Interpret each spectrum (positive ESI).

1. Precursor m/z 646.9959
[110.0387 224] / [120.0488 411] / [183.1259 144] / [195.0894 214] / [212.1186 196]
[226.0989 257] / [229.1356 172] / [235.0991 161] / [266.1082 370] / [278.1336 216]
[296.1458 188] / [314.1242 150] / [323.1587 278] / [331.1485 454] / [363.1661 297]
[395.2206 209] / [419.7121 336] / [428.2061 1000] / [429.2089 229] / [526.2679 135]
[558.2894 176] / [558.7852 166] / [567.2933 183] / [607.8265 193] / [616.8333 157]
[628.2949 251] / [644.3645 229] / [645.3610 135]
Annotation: Formula: undetermined. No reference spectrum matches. Retention 4.1 min.

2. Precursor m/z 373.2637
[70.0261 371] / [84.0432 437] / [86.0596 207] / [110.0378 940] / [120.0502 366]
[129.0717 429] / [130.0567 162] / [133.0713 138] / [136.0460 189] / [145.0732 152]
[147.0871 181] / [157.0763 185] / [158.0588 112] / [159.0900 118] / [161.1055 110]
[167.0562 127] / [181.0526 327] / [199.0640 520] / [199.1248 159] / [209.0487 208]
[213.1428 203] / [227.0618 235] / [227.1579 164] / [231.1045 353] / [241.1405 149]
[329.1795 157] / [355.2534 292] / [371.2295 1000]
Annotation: Losses from the precursor: H2O to 355.2534. By mass alone: 157.0763 C10H9N2+, 86.0596 C4H8NO+. Formula: undetermined. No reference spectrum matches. Retention 4.1 min.

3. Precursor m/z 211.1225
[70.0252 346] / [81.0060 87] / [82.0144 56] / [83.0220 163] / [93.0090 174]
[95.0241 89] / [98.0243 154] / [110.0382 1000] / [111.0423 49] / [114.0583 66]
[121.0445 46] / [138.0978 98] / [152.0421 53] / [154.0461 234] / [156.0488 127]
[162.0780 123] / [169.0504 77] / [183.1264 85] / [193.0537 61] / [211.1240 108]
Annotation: Formula: undetermined. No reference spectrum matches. Retention 4.1 min.

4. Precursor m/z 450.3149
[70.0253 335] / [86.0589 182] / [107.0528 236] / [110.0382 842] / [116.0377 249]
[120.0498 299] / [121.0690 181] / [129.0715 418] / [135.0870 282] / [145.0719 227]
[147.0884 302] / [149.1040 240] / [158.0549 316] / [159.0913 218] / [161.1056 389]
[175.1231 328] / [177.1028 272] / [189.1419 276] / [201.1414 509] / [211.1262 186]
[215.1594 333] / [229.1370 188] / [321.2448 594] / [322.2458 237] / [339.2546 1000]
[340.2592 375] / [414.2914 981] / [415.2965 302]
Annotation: Losses from the precursor: 2 H2O to 414.2914. By mass alone: 159.0913 C10H11N2+. Often a marker: 159.0913 (tryptophan immonium); isomers are possible. Formula: undetermined. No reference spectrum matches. Retention 4.2 min.

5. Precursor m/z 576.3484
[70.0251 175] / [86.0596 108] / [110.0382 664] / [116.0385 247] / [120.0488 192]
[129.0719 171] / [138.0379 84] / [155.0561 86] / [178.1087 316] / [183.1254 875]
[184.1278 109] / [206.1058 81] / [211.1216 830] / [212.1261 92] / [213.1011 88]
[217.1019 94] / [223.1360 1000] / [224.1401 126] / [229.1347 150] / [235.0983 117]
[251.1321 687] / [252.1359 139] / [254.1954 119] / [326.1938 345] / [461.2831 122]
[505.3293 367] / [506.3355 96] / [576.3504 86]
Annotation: By mass alone: 86.0596 C4H8NO+. Formula: undetermined. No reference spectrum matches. Retention 4.2 min.

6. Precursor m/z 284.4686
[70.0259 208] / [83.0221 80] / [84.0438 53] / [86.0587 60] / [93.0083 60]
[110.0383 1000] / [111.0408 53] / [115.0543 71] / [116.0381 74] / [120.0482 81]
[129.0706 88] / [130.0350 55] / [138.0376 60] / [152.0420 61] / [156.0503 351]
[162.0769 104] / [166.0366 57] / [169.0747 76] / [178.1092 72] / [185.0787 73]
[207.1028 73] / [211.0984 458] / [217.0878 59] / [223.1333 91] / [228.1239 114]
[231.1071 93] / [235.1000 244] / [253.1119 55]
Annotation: By mass alone: 84.0438 C4H6NO+. Formula: undetermined. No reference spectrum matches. Retention 4.3 min.

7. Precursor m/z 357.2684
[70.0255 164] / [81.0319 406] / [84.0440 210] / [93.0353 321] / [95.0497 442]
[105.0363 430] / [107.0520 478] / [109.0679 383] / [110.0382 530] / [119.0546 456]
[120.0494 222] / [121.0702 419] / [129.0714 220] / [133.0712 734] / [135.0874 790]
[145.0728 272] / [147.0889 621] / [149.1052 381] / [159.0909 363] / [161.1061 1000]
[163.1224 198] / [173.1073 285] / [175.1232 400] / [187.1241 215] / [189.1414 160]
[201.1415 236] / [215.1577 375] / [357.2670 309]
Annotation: By mass alone: 95.0497 C6H7O+, 84.0440 C4H6NO+. Often a marker: 84.0440 (glutamate or glutamine fragment); isomers are possible. Formula: undetermined. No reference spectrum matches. Retention 4.3 min.

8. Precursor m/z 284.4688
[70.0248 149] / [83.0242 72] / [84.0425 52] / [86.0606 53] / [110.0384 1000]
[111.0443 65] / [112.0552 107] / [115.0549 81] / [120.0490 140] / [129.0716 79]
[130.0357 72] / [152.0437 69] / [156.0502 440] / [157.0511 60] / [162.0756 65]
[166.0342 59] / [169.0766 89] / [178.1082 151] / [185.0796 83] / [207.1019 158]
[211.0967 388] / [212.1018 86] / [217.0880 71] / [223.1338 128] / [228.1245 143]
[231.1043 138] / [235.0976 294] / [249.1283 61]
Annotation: By mass alone: 83.0242 C3H3N2O+. Formula: undetermined. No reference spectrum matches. Retention 4.3 min.

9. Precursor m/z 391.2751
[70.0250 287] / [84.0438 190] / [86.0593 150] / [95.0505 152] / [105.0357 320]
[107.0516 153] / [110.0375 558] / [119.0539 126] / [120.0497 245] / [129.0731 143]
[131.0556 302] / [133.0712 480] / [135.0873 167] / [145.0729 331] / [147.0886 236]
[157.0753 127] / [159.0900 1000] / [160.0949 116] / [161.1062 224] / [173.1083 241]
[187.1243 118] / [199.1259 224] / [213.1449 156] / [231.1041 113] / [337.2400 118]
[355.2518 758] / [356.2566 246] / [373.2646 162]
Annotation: Losses from the precursor: H2O to 373.2646, 2 H2O to 355.2518. By mass alone: 157.0753 C10H9N2+, 86.0593 C4H8NO+, 84.0438 C4H6NO+. Often a marker: 84.0438 (glutamate or glutamine fragment); isomers are possible. Formula: undetermined. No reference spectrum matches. Retention 4.3 min.

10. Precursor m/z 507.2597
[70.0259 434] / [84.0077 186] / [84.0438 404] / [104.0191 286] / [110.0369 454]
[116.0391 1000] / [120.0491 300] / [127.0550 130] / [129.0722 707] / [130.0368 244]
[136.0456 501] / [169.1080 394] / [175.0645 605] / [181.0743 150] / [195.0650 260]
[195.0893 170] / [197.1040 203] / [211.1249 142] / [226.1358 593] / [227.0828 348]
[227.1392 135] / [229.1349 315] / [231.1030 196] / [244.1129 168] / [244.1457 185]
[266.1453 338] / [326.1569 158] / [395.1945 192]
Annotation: By mass alone: 169.1080 C7H13N4O+, 127.0550 C10H7+, 84.0438 C4H6NO+, 84.0077 C3H2NO2+. Often a marker: 84.0438 (glutamate or glutamine fragment); isomers are possible. Formula: undetermined. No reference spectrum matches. Retention 4.5 min.

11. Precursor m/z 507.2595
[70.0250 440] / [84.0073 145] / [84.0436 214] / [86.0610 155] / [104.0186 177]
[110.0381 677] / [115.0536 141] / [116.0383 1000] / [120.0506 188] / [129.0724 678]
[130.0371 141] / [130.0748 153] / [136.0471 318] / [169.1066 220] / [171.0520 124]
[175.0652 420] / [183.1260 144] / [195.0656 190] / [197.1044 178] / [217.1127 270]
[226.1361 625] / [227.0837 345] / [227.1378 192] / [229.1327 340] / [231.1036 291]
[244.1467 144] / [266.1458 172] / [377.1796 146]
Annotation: By mass alone: 115.0536 C9H7+, 84.0436 C4H6NO+, 84.0073 C3H2NO2+. Often a marker: 84.0436 (glutamate or glutamine fragment); isomers are possible. Formula: undetermined. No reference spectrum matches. Retention 4.5 min.

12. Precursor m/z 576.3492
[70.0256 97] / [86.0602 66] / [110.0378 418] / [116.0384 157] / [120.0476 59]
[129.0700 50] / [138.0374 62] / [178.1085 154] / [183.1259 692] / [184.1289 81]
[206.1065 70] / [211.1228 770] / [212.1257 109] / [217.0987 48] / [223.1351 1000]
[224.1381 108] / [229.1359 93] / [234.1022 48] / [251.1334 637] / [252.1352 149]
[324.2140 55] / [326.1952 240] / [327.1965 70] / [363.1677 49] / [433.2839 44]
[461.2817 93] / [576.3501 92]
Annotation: By mass alone: 86.0602 C4H8NO+. Formula: undetermined. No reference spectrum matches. Retention 4.8 min.

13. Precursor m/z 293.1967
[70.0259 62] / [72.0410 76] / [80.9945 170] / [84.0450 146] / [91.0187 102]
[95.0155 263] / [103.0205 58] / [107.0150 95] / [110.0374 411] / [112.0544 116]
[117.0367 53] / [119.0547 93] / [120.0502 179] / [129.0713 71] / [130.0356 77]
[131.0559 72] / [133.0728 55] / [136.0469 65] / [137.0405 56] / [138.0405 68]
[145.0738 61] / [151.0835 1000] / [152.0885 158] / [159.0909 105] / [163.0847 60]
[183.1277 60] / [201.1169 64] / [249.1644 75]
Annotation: By mass alone: 159.0909 C10H11N2+, 84.0450 C4H6NO+. Formula: undetermined. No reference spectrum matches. Retention 4.8 min.

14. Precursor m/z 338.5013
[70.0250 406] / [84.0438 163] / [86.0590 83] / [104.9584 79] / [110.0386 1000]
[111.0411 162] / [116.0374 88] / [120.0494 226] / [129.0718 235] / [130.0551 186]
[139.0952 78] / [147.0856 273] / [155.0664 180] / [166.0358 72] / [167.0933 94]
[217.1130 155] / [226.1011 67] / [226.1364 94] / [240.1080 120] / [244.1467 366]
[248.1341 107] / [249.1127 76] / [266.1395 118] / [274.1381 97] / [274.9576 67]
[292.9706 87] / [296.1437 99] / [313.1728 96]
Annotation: By mass alone: 84.0438 C4H6NO+. Often a marker: 84.0438 (glutamate or glutamine fragment); isomers are possible. Formula: undetermined. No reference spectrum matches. Retention 5.0 min.

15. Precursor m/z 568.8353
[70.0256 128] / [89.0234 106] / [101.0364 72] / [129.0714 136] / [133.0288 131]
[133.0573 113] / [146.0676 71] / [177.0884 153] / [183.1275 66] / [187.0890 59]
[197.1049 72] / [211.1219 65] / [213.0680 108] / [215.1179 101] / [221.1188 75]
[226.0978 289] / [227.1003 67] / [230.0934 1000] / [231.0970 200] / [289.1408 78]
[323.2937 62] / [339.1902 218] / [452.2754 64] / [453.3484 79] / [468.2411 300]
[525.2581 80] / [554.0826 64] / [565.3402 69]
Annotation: By mass alone: 89.0234 C3H5O3+. Formula: undetermined. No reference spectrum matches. Retention 5.2 min.

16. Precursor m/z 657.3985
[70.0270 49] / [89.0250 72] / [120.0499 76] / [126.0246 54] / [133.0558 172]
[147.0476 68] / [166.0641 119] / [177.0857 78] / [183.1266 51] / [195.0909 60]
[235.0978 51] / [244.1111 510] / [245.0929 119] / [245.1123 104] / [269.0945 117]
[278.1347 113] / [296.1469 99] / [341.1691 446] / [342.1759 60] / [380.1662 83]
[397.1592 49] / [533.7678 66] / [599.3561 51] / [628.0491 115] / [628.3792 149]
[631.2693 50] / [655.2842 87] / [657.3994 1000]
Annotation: Formula: undetermined. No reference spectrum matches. Retention 5.3 min.

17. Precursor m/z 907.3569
[306.0203 9] / [349.0679 6] (C18H14NaO6+) / [515.1943 9] (C18H36NaO15+) / [903.5810 7] / [907.3561 1000] (C42H60NaO20+ (precursor))
Annotation: Tentative composition C42H60NaO20+. Retention 6.6 min.

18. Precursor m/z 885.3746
[91.0179 132] / [119.0539 1000] / [120.0564 97] / [377.0450 141] / [455.0974 85] (C23H19O10+)
[495.1315 126] / [571.1637 145] (C25H31O15+) / [611.1972 52] (C28H35O15+) / [649.2108 383] (C31H37O15+) / [650.2088 115]
[689.2454 402] / [690.2491 153] / [729.2778 110] (C30H49O20+) / [767.2927 649] (C40H47O15+) / [768.2973 312]
[769.2964 66] / [807.3244 470] (C36H55O20+) / [808.3301 217] / [809.3341 71] / [885.3731 937] (C42H61O20+ (precursor))
Annotation: Tentative composition C42H61O20+. Another ion of the same compound would help confirm this. Retention 6.6 min.

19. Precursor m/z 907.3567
[306.0216 11] (C10H10O11+•) / [349.0633 7] / [515.1917 13] (C27H31O10+) / [907.3564 1000] (C42H60NaO20+ (precursor))
Annotation: Tentative composition C42H60NaO20+. This scan alone may not settle the call. Retention 6.6 min.

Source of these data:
Source: Paenibacillus
Instrument: impact HD
Sample: medium: BHI; time: 48 h; material: bacterial culture extract
Dataset: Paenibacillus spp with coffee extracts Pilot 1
Keywords: Paenibacillus, Coffee
Accession: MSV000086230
